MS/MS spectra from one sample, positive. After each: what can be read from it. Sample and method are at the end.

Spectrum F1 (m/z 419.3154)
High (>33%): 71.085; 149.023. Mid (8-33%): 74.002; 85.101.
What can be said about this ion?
Ion C26H43O4+, likely [M+H]+ of C26H42O4; structure open. Likely class: Benzene and substituted derivatives. Retention time: 223 s. CE 35.
Chance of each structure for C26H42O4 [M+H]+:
Diisononyl phthalate, CC(C)CCCCCCOC(=O)c1ccccc1C(=O)OCCCCCCC(C)C: 30%
Maxacalcitol, C=C1C(=CC=C2CCCC3(C)C2CCC3C(C)OCCC(C)(C)O)CC(O)CC1O: 8%
Dinonyl phthalate, CCCCCCCCCOC(=O)c1ccccc1C(=O)OCCCCCCCCC: 3%
not listed: 59%

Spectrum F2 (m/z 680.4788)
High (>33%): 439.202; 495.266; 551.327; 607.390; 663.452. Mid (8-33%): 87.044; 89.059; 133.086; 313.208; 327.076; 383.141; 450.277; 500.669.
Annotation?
[M+NH4]+ of C42H63O4P; probably Tris(2,4-di-tert-butylphenyl)phosphate, CC(C)(C)c1ccc(OP(=O)(Oc2ccc(C(C)(C)C)cc2C(C)(C)C)Oc2ccc(C(C)(C)C)cc2C(C)(C)C)c(C(C)(C)C)c1 or a near isomer. Likely class: Organic phosphoric acids and derivatives. Retention time: 219 s. CE 35.
Chance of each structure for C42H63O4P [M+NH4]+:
Tris(2,4-di-tert-butylphenyl)phosphate, CC(C)(C)c1ccc(OP(=O)(Oc2ccc(C(C)(C)C)cc2C(C)(C)C)Oc2ccc(C(C)(C)C)cc2C(C)(C)C)c(C(C)(C)C)c1: 41%
not listed: 59%

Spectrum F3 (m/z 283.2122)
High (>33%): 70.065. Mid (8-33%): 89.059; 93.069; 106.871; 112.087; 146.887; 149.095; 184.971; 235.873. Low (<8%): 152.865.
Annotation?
Ranked ion formulas (unconfirmed): C14H27N4O2+ 0.42. The spectrum may be mixed. Retention time: 215 s. CE 35.

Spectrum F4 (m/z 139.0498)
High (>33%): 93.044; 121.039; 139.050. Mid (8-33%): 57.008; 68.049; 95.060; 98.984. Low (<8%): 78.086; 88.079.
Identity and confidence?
Tentatively Urocanic acid, O=C(O)C=Cc1cnc[nH]1 (C6H6N2O2, [M+H]+). Likely class: Azoles. Retention time: 216 s. CE 35.
Chance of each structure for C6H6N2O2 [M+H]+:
Urocanic acid, O=C(O)C=Cc1cnc[nH]1: 64%
not listed: 36%

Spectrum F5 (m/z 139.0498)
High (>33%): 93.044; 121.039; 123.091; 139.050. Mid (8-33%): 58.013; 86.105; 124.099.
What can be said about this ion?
Tentatively Urocanic acid, O=C(O)C=Cc1cnc[nH]1 (C6H6N2O2, [M+H]+). The spectrum may be mixed. Retention time: 220 s. CE 35.
Chance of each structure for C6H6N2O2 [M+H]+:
Urocanic acid, O=C(O)C=Cc1cnc[nH]1: 56%
2-aminonicotinic acid, Nc1ncccc1C(=O)O: 7%
4-aminonicotinic acid, Nc1ccncc1C(=O)O: 5%
not listed: 32%

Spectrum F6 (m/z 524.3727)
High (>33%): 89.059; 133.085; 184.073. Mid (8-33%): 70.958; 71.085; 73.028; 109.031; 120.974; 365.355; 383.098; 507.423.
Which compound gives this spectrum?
No confident match or formula. The spectrum may be mixed. Retention time: 217 s. CE 35.

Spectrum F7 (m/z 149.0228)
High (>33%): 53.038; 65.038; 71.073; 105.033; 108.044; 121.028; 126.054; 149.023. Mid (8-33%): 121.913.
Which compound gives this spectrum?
The ion is C8H5O3+. Possibly formed in the source. The spectrum may be mixed. Retention time: 220 s. CE 35.

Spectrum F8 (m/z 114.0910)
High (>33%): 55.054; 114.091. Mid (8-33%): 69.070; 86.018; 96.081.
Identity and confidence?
The ion is C6H12NO+. Retention time: 223 s. CE 35.
Chance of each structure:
Aminocaproic acid, NCCCCCC(=O)O as [M+H-H2O]+: 30%
Caprolactam, OC1=NCCCCC1 as [M+H]+: 19%
Cyclohexanone oxime, ON=C1CCCCC1 as [M+H]+: 13%
not listed: 38%

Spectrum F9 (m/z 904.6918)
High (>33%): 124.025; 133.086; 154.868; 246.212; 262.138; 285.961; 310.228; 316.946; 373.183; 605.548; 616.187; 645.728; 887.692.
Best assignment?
Ion formula probably C46H98NO15+. A better scan would help confirm this. Retention time: 213 s. CE 35.

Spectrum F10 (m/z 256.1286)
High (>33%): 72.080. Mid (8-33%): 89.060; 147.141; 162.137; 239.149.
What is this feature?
Ion formula probably C11H18N3O4+. Retention time: 213 s. CE 35.

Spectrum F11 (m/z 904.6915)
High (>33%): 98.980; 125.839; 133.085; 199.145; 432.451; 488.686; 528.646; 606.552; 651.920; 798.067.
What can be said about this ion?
Ion formula probably C46H98NO15+. A better scan would help confirm this. Much of the strong signal is not assigned to this ion. Retention time: 217 s. CE 35.

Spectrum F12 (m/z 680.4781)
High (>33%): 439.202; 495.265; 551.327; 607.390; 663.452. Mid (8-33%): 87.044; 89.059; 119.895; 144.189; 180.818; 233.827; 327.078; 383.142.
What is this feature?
Ion C42H67NO4P+, likely [M+NH4]+ of C42H63O4P; structure open. Likely class: Organic phosphoric acids and derivatives. Retention time: 216 s. CE 35.
Chance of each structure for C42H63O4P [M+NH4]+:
Tris(2,4-di-tert-butylphenyl)phosphate, CC(C)(C)c1ccc(OP(=O)(Oc2ccc(C(C)(C)C)cc2C(C)(C)C)Oc2ccc(C(C)(C)C)cc2C(C)(C)C)c(C(C)(C)C)c1: 30%
not listed: 70%

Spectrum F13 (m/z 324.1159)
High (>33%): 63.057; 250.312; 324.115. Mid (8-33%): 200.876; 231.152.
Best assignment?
Ion formula probably C12H19N3NaO6+. A better scan would help confirm this. Much of the strong signal is not assigned to this ion. Retention time: 214 s. CE 35.

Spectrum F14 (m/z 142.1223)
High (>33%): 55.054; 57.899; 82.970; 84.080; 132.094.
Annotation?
Ion C8H16NO+, likely [M+H]+ of C8H15NO; structure open. Much of the strong signal is not assigned to this ion. Retention time: 216 s. CE 35.

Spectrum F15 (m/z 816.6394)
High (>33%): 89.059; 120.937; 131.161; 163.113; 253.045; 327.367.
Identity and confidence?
The ion is C42H90NO13+. A better scan would help confirm this. Retention time: 219 s. CE 35.

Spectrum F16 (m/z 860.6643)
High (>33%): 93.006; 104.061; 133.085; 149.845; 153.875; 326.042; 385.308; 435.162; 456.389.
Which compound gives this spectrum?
Ion formula probably C44H94NO14+. A better scan would help confirm this. Retention time: 214 s. CE 35.

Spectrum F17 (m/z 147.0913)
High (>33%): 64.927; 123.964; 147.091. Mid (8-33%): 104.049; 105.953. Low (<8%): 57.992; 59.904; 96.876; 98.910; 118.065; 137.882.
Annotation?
Likely inorganic or metal-containing ion. Retention time: 218 s. CE 35.

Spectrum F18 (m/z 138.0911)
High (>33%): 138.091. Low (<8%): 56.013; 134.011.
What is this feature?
The ion is C8H12NO+. A better scan would help confirm this. Retention time: 221 s. CE 35.
Chance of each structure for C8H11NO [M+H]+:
1-cyclohex-3-en-1-yl-2-iminoethanone, N=CC(=O)C1CC=CCC1: 6%
2-imino-1-spiro[2.3]hexan-6-ylethanone, N=CC(=O)C1CCC12CC2: 4%
5-prop-1-en-2-yl-3-azabicyclo[3.1.0]hexan-2-one, C=C(C)C12CNC(=O)C1C2: 3%
Methyridine, COCCc1ccccn1: 3%
not listed: 84%

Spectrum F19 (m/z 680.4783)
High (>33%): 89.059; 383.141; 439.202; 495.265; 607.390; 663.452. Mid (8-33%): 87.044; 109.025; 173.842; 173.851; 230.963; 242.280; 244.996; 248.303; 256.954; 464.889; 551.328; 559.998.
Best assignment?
Ion C42H67NO4P+, likely [M+NH4]+ of C42H63O4P; structure open. Retention time: 224 s. CE 35.
Chance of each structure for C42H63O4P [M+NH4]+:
Tris(2,4-di-tert-butylphenyl)phosphate, CC(C)(C)c1ccc(OP(=O)(Oc2ccc(C(C)(C)C)cc2C(C)(C)C)Oc2ccc(C(C)(C)C)cc2C(C)(C)C)c(C(C)(C)C)c1: 30%
not listed: 70%

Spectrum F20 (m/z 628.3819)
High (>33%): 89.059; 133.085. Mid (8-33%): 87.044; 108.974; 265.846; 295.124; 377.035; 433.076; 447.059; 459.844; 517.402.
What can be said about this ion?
No annotation. Retention time: 222 s. CE 35.

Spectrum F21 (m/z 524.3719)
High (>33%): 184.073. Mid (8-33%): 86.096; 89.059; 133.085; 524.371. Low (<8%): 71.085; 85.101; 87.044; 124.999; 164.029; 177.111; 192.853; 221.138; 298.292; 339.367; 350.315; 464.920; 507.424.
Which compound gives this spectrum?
The ion is C26H55NO7P+. Likely class: Glycerophospholipids. A better scan would help confirm this. Retention time: 220 s. CE 35.

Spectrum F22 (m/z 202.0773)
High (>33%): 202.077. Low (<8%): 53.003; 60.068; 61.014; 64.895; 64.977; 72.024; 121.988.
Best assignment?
Likely inorganic or metal-containing ion. A better scan would help confirm this. Retention time: 216 s. CE 35.

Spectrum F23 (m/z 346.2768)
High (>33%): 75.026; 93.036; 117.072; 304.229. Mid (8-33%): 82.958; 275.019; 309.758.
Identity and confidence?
Ranked ion formulas (unconfirmed): C19H40NO2S+ 0.15. Neutral losses: C3H6 to 304.229. Retention time: 217 s. CE 35.

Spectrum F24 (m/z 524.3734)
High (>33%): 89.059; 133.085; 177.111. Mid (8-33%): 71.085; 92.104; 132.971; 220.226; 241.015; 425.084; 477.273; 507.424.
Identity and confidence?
No annotation. The spectrum may be mixed. Retention time: 213 s. CE 35.

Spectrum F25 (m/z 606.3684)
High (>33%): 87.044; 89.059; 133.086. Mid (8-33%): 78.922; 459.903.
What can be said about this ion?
Ion formula probably C26H56NO14+. Retention time: 223 s. CE 35.

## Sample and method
Sample origin: Homo sapiens
Acquired on: Obitrap ID-X Tribrid
Run details: decomposition stage: Fresh; material: tibial bone; time: 2-10 days (fresh, pre-placement); clinical group: deceased body donor; method: HILIC, positive ESI, metabolomics
Data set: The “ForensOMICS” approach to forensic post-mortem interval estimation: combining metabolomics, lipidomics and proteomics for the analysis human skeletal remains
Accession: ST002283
